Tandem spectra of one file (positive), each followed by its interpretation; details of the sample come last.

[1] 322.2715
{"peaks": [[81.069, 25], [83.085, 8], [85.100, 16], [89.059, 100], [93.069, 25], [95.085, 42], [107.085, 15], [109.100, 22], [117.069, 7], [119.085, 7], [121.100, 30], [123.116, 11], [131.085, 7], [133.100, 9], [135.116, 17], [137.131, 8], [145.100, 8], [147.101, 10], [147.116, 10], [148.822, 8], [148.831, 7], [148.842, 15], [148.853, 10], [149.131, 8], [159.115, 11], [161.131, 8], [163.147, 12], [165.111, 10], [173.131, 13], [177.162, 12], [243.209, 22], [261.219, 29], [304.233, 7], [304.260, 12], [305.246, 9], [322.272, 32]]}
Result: Best ion formula, uncertain: C20H36NO2+. Estimated probability 0.80. Observed at 1.4 min. Collision energy 27.
Peaks: 81.069 = C6H9+; 83.085 = C6H11+; 85.100 = C6H13+; 93.069 = C7H9+; 95.085 = C7H11+; 107.085 = C8H11+; 109.100 = C8H13+; 117.069 = C9H9+; 119.085 = C9H11+; 121.100 = C9H13+; 123.116 = C9H15+ (loss of C11H21NO2); 131.085 = C10H11+ (loss of C10H25NO2); 133.100 = C10H13+ (loss of C10H23NO2); 135.116 = C10H15+ (loss of C10H21NO2); 137.131 = C10H17+ (loss of C10H19NO2); 145.100 = C11H13+ (loss of C9H23NO2); 147.116 = C11H15+ (loss of C9H21NO2); 149.131 = C11H17+ (loss of C9H19NO2); 159.115 = C12H15+ (loss of C8H21NO2); 161.131 = C12H17+ (loss of C8H19NO2); 163.147 = C12H19+ (loss of C8H17NO2); 173.131 = C13H17+ (loss of C7H19NO2); 177.162 = C13H21+ (loss of C7H15NO2); 243.209 = C18H27+ (loss of C2H9NO2); 261.219 = C18H29O+ (loss of C2H7NO); 304.260 = C20H34NO+ (loss of H2O); 305.246 = C20H33O2+ (loss of NH3); 322.272 = C20H36NO2+ (precursor)

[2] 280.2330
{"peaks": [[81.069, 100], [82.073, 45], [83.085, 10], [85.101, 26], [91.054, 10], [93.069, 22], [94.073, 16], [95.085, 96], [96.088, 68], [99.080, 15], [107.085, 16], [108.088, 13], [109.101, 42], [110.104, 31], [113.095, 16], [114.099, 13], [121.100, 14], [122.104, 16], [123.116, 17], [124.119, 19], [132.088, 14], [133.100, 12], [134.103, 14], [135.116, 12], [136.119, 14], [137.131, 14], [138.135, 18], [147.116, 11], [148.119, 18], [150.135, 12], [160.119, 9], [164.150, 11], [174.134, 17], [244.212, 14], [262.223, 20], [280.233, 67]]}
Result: Best ion formula, uncertain: C18H31O2+. The selected precursor is its M+1 isotope peak. Estimated probability 0.87. Observed at 1.4 min. Collision energy 27.

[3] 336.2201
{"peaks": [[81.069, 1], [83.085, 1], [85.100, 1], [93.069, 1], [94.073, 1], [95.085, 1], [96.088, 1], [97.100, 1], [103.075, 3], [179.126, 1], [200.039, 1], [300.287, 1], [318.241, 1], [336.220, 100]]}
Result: Best ion formula, uncertain: C18H32NaO4+. The selected precursor is its M+1 isotope peak. Estimated probability 0.59. Observed at 1.4 min. Collision energy 27.

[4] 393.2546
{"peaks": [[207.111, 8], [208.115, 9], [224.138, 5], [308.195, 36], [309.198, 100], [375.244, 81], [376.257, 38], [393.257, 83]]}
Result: Best ion formula, uncertain: C21H34N3O4+. The selected precursor is its M+1 isotope peak. Observed at 1.5 min. Collision energy 27.

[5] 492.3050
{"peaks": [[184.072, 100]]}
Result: Probably LPC 16:2, C24H46NO7P, as [M+H]+. Another ion of the same compound would help confirm this. Estimated probability 0.79. Observed at 1.5 min. Collision energy 27.
Peaks: 184.072 = C5H15NO4P+

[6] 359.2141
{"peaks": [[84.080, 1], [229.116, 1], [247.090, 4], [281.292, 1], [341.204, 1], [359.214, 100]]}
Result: Small ions: 84.080 C5H10N+. Commonly read as 84.080 (lysine or pipecolate immonium), though other structures fit. Candidate ion formulas, none certain: C15H32N2NaO6+ 0.08. Observed at 1.5 min. Collision energy 27.

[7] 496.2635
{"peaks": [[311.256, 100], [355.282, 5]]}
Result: Composition C22H43NO9P+; not identified further. Likely class: Glycerophospholipids. This scan alone may not settle the call. Estimated probability 0.97. Observed at 1.5 min. Collision energy 27.
Peaks: 311.256 = C19H35O3+ (loss of C3H8NO6P); 355.282 = C21H39O4+ (loss of CH4NO5P)

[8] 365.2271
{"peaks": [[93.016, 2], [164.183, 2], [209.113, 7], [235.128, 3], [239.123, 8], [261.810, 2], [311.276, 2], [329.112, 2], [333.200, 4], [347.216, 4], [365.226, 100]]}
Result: Mass differences fit H2O to 347.216, CH4O to 333.200. Candidate ion formulas, none certain: C16H33N2O7+ 0.72. Top candidate: [M+H]+ of C16H32N2O7. Under C16H33N2O7+: fragment formulas: 347.216 C16H31N2O6+, 333.200 C15H29N2O6+, 239.123 C8H19N2O6+, 235.128 C9H19N2O5+, 209.113 C7H17N2O5+. Observed at 1.5 min. Collision energy 27.

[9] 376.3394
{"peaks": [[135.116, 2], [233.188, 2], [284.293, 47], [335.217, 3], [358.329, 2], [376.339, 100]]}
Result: Best ion formula, uncertain: C21H46NO4+. Estimated probability 0.72. Observed at 1.5 min. Collision energy 27.
Structure candidates for C21H45NO4 [M+H]+, most likely first: 5-(hexadecylamino)pentane-1,2,3,4-tetrol, CCCCCCCCCCCCCCCCNCC(O)C(O)C(O)CO (0.29); none of these (0.71)
Peaks: 135.116 = C10H15+; 284.293 = C18H38NO+ (loss of C3H8O3); 358.329 = C21H44NO3+ (loss of H2O); 376.339 = C21H46NO4+ (precursor)

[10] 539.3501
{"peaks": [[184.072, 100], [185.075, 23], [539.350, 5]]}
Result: Tentatively the lipid PC 18:0 (C26H52NO8P, [M+H]+). The selected precursor is its M+1 isotope peak. Estimated probability 0.69. Observed at 1.5 min. Collision energy 27.

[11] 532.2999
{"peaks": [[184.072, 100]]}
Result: Best ion formula, uncertain: C24H48NNaO8P+. Another ion of the same compound would help confirm this. Estimated probability 0.89. Observed at 1.5 min. Collision energy 27.

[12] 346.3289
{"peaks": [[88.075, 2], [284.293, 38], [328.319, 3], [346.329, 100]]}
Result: Tentatively 2-[2-(2-hydroxyethoxy)ethyl-tetradecylamino]ethanol, CCCCCCCCCCCCCCN(CCO)CCOCCO or a related isomer (C20H43NO3, [M+H]+). Likely class: Organonitrogen compounds. Estimated probability 0.65. Observed at 1.5 min. Collision energy 27.
Structure candidates for C20H43NO3 [M+H]+, most likely first: 2-[2-(2-hydroxyethoxy)ethyl-tetradecylamino]ethanol, CCCCCCCCCCCCCCN(CCO)CCOCCO (0.65); none of these (0.35)
Peaks: 88.075 = C4H10NO+; 284.293 = C18H38NO+ (loss of C2H6O2); 328.319 = C20H42NO2+ (loss of H2O); 346.329 = C20H44NO3+ (precursor)

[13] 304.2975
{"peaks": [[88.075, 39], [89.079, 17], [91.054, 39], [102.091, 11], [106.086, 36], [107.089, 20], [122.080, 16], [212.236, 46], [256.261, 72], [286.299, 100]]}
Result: Best ion formula, uncertain: C21H38N+. This scan alone may not settle the call. The spectrum may be mixed. Observed at 1.6 min. Collision energy 27.

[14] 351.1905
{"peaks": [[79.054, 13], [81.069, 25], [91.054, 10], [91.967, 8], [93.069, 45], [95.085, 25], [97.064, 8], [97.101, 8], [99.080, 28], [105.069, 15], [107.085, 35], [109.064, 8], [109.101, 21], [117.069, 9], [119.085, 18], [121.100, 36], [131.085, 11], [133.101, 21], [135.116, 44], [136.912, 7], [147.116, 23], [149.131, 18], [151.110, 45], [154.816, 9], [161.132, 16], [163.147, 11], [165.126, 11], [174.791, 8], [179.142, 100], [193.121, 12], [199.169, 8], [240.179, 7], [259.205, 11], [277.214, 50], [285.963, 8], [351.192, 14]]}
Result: Small ions: 163.147 C12H19+, 161.132 C12H17+, 149.131 C11H17+, 147.116 C11H15+, 135.116 C10H15+, 133.101 C10H13+, 131.085 C10H11+, 121.100 C9H13+, 119.085 C9H11+, 117.069 C9H9+, 109.101 C8H13+, 107.085 C8H11+, 105.069 C8H9+, 97.101 C7H13+, 95.085 C7H11+, 93.069 C7H9+, 91.054 C7H7+, 81.069 C6H9+, 79.054 C6H7+. Observed at 1.6 min. Collision energy 27.

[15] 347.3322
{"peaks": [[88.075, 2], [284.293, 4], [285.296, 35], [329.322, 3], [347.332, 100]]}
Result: Best ion formula, uncertain: C20H44NO3+. The selected precursor is its M+1 isotope peak. Observed at 1.6 min. Collision energy 27.

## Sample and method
Sample origin: Helicoverpa armigera
Instrument: Thermo Fusion Tribrid Orbitrap
Study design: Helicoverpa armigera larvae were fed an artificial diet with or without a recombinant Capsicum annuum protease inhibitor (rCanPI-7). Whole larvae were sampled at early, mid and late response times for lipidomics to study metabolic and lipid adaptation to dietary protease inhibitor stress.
Method: positive mode
Time: late response (48 h)
Material: whole larvae
Medium: artificial diet
Treatment: artificial diet (control)
Project: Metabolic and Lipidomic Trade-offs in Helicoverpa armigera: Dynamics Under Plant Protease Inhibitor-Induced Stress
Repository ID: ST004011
